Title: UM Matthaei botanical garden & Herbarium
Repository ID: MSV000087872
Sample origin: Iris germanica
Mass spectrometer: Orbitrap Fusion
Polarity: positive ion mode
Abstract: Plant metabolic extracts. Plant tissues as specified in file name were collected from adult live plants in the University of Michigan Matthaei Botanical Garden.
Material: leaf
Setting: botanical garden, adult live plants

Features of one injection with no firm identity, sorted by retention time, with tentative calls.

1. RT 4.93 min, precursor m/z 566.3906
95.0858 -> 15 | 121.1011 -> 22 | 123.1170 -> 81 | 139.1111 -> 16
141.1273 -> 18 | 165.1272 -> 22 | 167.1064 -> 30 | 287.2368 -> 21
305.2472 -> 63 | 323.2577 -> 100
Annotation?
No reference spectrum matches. No formula scored well. Fragments with one fitting formula: 123.1170 C9H15+, 121.1011 C9H13+, 95.0858 C7H11+.

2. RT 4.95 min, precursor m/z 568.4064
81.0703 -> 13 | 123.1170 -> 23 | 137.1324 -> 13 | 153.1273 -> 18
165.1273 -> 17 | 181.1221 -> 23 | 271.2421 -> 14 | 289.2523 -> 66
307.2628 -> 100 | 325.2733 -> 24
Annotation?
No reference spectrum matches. Tentative formulas, best first: C28H58NO10+ (score 0.48, explains 94%). Fragments with one fitting formula: 137.1324 C10H17+, 123.1170 C9H15+, 81.0703 C6H9+.

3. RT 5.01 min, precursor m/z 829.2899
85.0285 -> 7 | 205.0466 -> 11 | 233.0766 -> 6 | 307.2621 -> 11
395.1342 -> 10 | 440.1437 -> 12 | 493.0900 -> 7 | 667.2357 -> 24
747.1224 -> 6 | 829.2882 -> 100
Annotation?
C39H50NaO18+; most likely C39H50O18 as [M+Na]+. No structure assigned. This scan alone may not settle the call.
Annotated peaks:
- 85.0285 C4H5O2+
- 205.0466 C9H10NaO4+
- 395.1342 C19H23O9+
- 440.1437 C22H25NaO8+•
- 667.2357 C33H40NaO13+
- 829.2882 C39H50NaO18+ precursor
Chance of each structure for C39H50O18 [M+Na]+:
- COc1cc(C2OCC3C(c4cc(OC)c(OC(CO)C(O)c5cc(OC)c(OC6OC(CO)C(O)C(O)C6O)c(OC)c5)c(OC)c4)OCC23)cc(OC)c1O: 26%
- COc1cc(C(O)C(CO)Oc2c(OC)cc(C3OCC4C(c5cc(OC)c(OC6OC(CO)C(O)C(O)C6O)c(OC)c5)OCC34)cc2OC)cc(OC)c1O: 6%
- not listed: 68%

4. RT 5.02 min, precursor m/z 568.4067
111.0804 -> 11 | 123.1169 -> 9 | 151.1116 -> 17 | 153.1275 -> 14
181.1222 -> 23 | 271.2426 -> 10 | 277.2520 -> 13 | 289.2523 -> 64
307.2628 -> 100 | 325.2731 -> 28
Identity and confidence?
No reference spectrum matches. No formula scored well. Fragments with one fitting formula: 153.1275 C10H17O+, 123.1169 C9H15+.

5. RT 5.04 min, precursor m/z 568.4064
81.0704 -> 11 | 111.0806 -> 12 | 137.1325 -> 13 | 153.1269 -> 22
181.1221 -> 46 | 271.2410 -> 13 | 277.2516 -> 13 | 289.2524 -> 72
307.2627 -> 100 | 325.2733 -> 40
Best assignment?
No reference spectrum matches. No formula scored well. Fragments with one fitting formula: 137.1325 C10H17+, 111.0806 C7H11O+, 81.0704 C6H9+.

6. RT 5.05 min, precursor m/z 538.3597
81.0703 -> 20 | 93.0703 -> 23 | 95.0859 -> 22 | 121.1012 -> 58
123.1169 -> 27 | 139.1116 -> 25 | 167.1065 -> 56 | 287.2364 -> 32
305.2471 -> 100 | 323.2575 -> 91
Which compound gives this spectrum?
Best ion formula, uncertain: C26H52NO10+. This ion alone may not settle the call.
Annotated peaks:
- 81.0703 C6H9+
- 93.0703 C7H9+
- 95.0859 C7H11+
- 121.1012 C9H13+
- 123.1169 C9H15+
- 139.1116 C9H15O+
- 167.1065 C10H15O2+
- 287.2364 C20H31O+

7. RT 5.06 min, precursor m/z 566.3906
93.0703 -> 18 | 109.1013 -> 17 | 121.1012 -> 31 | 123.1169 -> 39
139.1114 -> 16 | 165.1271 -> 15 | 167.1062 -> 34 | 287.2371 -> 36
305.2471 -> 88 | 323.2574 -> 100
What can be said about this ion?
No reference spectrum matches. No formula scored well. Fragments with one fitting formula: 123.1169 C9H15+, 121.1012 C9H13+, 109.1013 C8H13+, 93.0703 C7H9+.

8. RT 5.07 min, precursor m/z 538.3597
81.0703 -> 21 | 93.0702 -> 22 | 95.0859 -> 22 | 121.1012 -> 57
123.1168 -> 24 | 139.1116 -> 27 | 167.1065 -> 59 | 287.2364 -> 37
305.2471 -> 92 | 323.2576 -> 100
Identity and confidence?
Best ion formula, uncertain: C26H52NO10+. This ion alone may not settle the call.
Annotated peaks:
- 81.0703 C6H9+
- 93.0702 C7H9+
- 95.0859 C7H11+
- 121.1012 C9H13+
- 123.1168 C9H15+
- 139.1116 C9H15O+
- 167.1065 C10H15O2+
- 287.2364 C20H31O+

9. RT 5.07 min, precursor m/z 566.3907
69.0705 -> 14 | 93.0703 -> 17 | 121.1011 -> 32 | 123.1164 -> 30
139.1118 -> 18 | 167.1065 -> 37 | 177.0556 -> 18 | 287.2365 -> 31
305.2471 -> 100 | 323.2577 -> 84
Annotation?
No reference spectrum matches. No formula scored well. Fragments with one fitting formula: 123.1164 C9H15+, 121.1011 C9H13+, 93.0703 C7H9+, 69.0705 C5H9+.

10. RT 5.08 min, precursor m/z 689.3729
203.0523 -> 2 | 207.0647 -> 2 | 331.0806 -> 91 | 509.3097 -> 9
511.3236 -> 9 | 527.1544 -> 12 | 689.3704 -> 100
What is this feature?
C32H58NaO14+; most likely C32H58O14 as [M+Na]+. No structure assigned. This ion alone may not settle the call.
Annotated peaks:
- 509.3097 C26H46NaO8+
- 511.3236 C26H48NaO8+
- 689.3704 C32H58NaO14+ precursor

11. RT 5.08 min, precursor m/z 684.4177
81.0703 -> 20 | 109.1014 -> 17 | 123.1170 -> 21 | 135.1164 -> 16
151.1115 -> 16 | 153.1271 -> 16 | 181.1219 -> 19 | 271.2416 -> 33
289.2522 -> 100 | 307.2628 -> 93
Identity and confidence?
C32H62NO14+; most likely C32H58O14 as [M+NH4]+. No structure assigned.
Annotated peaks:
- 81.0703 C6H9+
- 109.1014 C8H13+
- 123.1170 C9H15+
- 135.1164 C10H15+
- 151.1115 C10H15O+
- 153.1271 C10H17O+
- 181.1219 C11H17O2+
- 271.2416 C20H31+
- 289.2522 C20H33O+
- 307.2628 C20H35O2+

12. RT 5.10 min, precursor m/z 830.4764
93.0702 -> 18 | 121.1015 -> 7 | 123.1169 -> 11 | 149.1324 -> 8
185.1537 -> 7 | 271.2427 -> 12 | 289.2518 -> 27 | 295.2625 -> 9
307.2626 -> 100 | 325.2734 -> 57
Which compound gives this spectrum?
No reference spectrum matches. No formula scored well. Fragments with one fitting formula: 149.1324 C11H17+, 123.1169 C9H15+, 121.1015 C9H13+, 93.0702 C7H9+.

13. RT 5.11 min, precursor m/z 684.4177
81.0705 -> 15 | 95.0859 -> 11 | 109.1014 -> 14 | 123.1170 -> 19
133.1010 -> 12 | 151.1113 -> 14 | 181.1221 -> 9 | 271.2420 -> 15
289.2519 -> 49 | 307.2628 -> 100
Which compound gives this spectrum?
C32H62NO14+; most likely C32H58O14 as [M+NH4]+. No structure assigned.
Annotated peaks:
- 81.0705 C6H9+
- 95.0859 C7H11+
- 109.1014 C8H13+
- 123.1170 C9H15+
- 133.1010 C10H13+
- 151.1113 C10H15O+
- 181.1221 C11H17O2+
- 271.2420 C20H31+
- 289.2519 C20H33O+
- 307.2628 C20H35O2+

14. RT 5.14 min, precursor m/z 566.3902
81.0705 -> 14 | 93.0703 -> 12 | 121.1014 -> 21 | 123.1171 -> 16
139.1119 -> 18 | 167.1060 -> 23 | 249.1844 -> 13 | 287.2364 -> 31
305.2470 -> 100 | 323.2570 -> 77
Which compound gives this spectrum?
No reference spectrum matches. No formula scored well. Fragments with one fitting formula: 139.1119 C9H15O+, 123.1171 C9H15+, 121.1014 C9H13+, 93.0703 C7H9+, 81.0705 C6H9+.

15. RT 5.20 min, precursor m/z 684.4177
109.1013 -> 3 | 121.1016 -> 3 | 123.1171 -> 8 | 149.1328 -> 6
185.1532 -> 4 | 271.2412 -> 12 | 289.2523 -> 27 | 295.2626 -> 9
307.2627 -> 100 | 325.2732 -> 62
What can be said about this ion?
Best ion formula, uncertain: C32H62NO14+.
Annotated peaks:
- 123.1171 C9H15+
- 149.1328 C11H17+
- 271.2412 C20H31+
- 289.2523 C20H33O+
- 295.2626 C19H35O2+
- 307.2627 C20H35O2+
- 325.2732 C20H37O3+

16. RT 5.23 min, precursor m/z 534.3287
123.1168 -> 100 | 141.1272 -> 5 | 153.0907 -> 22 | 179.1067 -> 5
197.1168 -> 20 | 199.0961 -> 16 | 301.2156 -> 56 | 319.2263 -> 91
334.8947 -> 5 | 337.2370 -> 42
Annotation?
Best ion formula, uncertain: C26H48NO10+.
Annotated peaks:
- 123.1168 C9H15+
- 141.1272 C9H17O+
- 153.0907 C9H13O2+
- 179.1067 C11H15O2+
- 197.1168 C11H17O3+
- 199.0961 C10H15O4+
- 337.2370 C20H33O4+

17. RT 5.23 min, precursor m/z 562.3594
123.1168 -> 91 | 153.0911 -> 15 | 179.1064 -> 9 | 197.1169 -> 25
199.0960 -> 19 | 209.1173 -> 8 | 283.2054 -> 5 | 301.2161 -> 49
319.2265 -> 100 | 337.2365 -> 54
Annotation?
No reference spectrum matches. No formula scored well. Fragments with one fitting formula: 123.1168 C9H15+.

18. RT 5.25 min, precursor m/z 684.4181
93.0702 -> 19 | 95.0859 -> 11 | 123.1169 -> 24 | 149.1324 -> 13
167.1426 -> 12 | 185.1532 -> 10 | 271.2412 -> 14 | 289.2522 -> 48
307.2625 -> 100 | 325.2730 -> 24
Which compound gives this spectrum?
Best ion formula, uncertain: C32H62NO14+.
Annotated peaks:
- 93.0702 C7H9+
- 95.0859 C7H11+
- 123.1169 C9H15+
- 149.1324 C11H17+
- 167.1426 C11H19O+
- 185.1532 C11H21O2+
- 271.2412 C20H31+
- 289.2522 C20H33O+
- 307.2625 C20H35O2+
- 325.2730 C20H37O3+

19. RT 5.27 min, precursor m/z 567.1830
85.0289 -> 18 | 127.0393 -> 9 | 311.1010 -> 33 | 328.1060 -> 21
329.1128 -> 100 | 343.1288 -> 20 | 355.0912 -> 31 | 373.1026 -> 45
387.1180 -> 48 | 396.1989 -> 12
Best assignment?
Best ion formula, uncertain: C30H31O11+. This scan alone may not settle the call. Some main peaks are unassigned, so the spectrum may be mixed.

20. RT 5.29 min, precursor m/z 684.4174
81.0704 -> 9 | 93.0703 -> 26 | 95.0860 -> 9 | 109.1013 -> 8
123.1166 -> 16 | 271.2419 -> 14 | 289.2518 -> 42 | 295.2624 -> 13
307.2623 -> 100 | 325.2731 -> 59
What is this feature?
Best ion formula, uncertain: C32H62NO14+.
Annotated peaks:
- 81.0704 C6H9+
- 93.0703 C7H9+
- 95.0860 C7H11+
- 109.1013 C8H13+
- 123.1166 C9H15+
- 271.2419 C20H31+
- 289.2518 C20H33O+
- 295.2624 C19H35O2+
- 307.2623 C20H35O2+
- 325.2731 C20H37O3+

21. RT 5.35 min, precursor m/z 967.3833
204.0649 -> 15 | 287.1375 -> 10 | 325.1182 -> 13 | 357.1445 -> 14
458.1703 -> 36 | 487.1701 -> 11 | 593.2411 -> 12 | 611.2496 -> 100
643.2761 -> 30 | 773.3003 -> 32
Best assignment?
C47H59N4O18+; most likely C47H58N4O18 as [M+H]+. No structure assigned. Likely class: Tetrapyrroles and derivatives.
Annotated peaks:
- 204.0649 C11H10NO3+
- 325.1182 C18H17N2O4+
- 357.1445 C19H21N2O5+
- 458.1703 C26H24N3O5+
Chance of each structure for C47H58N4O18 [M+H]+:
- C=CC1=C(C)C(=Cc2[nH]c(C3c4[nH]c(Cc5[nH]c(C=O)c(C)c5CCOC5OC(CO)C(O)C(O)C5O)c(C)c4C(=O)C3C(=O)OC)c(CCC(=O)OC3OC(CO)C(O)C(O)C3O)c2C)NC1=O (in silico): 16%
- not listed: 84%

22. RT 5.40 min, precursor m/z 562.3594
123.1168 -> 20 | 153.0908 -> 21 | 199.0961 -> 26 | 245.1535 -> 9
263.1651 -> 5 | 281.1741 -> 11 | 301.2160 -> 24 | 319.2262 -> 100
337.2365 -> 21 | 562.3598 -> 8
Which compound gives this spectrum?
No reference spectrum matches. No formula scored well. Fragments with one fitting formula: 123.1168 C9H15+.

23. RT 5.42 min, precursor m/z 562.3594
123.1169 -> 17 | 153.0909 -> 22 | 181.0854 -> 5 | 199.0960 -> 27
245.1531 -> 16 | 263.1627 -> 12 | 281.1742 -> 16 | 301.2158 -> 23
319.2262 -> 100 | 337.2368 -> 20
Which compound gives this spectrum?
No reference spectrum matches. No formula scored well. Fragments with one fitting formula: 123.1169 C9H15+.

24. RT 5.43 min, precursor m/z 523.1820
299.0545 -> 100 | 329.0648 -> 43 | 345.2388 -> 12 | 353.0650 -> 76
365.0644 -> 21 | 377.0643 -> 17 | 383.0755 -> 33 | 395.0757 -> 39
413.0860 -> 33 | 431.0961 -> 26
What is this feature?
Best ion formula, uncertain: C25H31O12+. This ion alone may not settle the call.

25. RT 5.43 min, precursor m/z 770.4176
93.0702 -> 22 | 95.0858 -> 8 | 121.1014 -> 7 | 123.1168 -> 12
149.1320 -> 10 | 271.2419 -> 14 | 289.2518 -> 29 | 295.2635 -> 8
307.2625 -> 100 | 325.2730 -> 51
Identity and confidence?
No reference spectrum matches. No formula scored well. Fragments with one fitting formula: 149.1320 C11H17+, 123.1168 C9H15+, 121.1014 C9H13+, 95.0858 C7H11+, 93.0702 C7H9+.

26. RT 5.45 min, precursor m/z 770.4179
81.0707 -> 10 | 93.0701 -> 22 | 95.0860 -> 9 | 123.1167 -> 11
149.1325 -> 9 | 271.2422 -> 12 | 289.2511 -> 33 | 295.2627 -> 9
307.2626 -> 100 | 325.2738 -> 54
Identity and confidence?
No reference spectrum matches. No formula scored well. Fragments with one fitting formula: 149.1325 C11H17+, 123.1167 C9H15+, 95.0860 C7H11+, 93.0701 C7H9+, 81.0707 C6H9+.

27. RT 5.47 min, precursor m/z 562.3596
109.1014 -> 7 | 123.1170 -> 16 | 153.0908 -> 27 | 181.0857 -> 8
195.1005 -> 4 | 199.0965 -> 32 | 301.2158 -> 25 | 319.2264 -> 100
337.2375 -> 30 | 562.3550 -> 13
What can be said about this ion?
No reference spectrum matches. No formula scored well. Fragments with one fitting formula: 123.1170 C9H15+, 109.1014 C8H13+.

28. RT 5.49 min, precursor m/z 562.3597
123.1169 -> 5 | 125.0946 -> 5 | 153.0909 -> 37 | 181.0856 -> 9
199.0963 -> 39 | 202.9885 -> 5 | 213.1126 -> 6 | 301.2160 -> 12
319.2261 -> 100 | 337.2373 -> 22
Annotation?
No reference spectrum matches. No formula scored well. Fragments with one fitting formula: 123.1169 C9H15+.

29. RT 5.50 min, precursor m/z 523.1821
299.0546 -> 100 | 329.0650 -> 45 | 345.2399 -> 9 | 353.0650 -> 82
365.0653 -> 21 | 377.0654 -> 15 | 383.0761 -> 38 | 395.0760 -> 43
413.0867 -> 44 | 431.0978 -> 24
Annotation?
Best ion formula, uncertain: C25H31O12+. This ion alone may not settle the call.

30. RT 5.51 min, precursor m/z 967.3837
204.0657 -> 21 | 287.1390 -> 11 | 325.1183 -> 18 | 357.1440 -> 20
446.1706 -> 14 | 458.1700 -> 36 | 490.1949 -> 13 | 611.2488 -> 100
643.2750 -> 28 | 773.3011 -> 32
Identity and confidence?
C47H59N4O18+; most likely C47H58N4O18 as [M+H]+. No structure assigned.
Annotated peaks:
- 204.0657 C11H10NO3+
- 287.1390 C16H19N2O3+
- 325.1183 C18H17N2O4+
- 357.1440 C19H21N2O5+
- 446.1706 C25H24N3O5+
- 458.1700 C26H24N3O5+
Chance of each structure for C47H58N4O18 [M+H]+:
- C=CC1=C(C)C(=Cc2[nH]c(C3c4[nH]c(Cc5[nH]c(C=O)c(C)c5CCOC5OC(CO)C(O)C(O)C5O)c(C)c4C(=O)C3C(=O)OC)c(CCC(=O)OC3OC(CO)C(O)C(O)C3O)c2C)NC1=O (in silico): 16%
- not listed: 84%
